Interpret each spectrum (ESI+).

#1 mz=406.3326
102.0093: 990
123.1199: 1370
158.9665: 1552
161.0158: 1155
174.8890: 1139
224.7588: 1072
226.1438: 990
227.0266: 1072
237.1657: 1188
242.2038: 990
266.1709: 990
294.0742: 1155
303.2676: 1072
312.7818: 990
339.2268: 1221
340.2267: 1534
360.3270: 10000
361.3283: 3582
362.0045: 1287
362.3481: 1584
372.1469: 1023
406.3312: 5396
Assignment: Losses from the precursor: CH2O2 to 360.3270. Best ion formula, uncertain: C25H44NO3+. Eluted at 8.5 min.

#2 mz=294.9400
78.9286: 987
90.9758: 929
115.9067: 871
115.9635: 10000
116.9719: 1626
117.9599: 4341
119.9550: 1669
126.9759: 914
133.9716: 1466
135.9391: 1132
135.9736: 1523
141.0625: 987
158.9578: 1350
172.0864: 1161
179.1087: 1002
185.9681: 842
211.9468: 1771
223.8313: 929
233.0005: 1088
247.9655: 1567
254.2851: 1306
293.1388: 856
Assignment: Reads as inorganic or metal-containing ion. Eluted at 13.8 min.

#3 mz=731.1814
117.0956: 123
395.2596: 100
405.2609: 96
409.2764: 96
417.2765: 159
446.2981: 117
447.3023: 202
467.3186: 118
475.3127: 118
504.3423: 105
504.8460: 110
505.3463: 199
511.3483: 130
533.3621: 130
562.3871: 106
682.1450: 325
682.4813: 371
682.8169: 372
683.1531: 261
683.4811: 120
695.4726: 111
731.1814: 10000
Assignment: Best ion formula, uncertain: C32H36NaO18+. This scan alone may not settle the call. Eluted at 10.7 min.

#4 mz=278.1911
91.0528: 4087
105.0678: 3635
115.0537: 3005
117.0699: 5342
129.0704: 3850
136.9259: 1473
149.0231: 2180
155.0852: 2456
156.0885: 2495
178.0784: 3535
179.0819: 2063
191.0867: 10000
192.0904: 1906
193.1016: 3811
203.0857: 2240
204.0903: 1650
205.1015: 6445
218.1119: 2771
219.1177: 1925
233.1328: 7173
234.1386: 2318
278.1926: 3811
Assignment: Losses from the precursor: C2H7N to 233.1328, C3H9N to 219.1177. Composition C20H24N+; not identified further. Eluted at 13.7 min.

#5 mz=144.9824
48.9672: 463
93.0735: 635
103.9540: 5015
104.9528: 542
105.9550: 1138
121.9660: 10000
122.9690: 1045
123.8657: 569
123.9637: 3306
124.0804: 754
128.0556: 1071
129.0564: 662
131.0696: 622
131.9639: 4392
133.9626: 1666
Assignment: Reads as inorganic or metal-containing ion. Eluted at 14.0 min.

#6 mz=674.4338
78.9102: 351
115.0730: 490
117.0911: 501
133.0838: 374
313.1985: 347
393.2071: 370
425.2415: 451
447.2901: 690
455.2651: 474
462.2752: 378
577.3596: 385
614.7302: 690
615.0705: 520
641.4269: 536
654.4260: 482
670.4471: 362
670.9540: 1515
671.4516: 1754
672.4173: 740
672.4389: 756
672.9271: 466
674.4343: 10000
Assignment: Losses from the precursor: HF to 654.4260. By mass alone: 117.0911 C6H13O2+. No formula scored well. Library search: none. Eluted at 8.9 min.

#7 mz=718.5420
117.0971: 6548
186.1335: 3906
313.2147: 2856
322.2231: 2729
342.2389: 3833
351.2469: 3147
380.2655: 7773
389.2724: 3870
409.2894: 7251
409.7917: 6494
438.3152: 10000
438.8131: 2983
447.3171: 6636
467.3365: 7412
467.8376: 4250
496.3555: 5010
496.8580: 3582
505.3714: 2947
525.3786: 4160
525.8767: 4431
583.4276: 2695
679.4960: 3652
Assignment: Best ion formula, uncertain: C39H77NO8P+. This scan alone may not settle the call. Eluted at 11.5 min.

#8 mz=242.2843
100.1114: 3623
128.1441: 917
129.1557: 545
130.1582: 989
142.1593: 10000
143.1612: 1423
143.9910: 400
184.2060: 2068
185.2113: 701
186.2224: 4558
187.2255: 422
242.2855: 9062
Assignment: Losses from the precursor: C4H8 to 186.2224. [M]+ of C16H36N, probably Tetrabutylammonium, CCCC[N+](CCCC)(CCCC)CCCC. Likely class: Organonitrogen compounds. Eluted at 14.0 min.
Candidates for C16H36N [M]+, with the chance of each: Tetrabutylammonium, CCCC[N+](CCCC)(CCCC)CCCC 79%; other 21%

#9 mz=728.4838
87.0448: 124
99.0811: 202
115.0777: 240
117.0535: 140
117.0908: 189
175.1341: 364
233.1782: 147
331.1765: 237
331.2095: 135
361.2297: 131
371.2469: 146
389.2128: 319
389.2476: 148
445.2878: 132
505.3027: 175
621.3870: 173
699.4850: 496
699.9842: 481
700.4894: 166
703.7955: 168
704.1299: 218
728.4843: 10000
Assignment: By mass alone: 117.0535 C5H9O3+, 99.0811 C6H11O+, 87.0448 C4H7O2+. No formula scored well. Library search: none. Eluted at 8.8 min.

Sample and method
Organism: Mus musculus
MS platform: maXis
Method: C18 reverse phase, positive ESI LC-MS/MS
Treatment stage: Post-treatment
Treatment: 6SL in drinking water
Time: day after treatment: d17
Material: feces
Keywords: Metabolomics
